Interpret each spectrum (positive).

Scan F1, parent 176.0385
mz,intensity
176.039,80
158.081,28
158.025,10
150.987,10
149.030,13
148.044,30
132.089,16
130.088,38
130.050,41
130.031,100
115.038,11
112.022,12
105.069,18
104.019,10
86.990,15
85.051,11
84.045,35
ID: Ion formula probably C6H10NO3S+. The call may need more than this one scan. It comes off at 0.6 min.

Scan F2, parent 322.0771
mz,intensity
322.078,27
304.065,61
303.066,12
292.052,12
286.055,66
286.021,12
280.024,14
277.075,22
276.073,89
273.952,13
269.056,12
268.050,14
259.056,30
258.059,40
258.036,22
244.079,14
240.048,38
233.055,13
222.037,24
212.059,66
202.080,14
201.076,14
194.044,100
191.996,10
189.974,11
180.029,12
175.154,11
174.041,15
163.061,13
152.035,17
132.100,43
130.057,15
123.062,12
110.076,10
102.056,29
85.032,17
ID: Ion formula C11H16NO10+; adduct and structure open. A better scan would help confirm this. It comes off at 0.6 min.

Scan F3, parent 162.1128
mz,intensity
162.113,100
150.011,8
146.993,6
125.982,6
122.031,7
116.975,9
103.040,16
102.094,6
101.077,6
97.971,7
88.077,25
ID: Ion formula C7H16NO3+; adduct and structure open. It comes off at 0.6 min.

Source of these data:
Organism or sample type: Mus musculus
MS platform: Bruker impact HD (Q-TOF)
Material: placenta
Time: embryonic day 17.5
Data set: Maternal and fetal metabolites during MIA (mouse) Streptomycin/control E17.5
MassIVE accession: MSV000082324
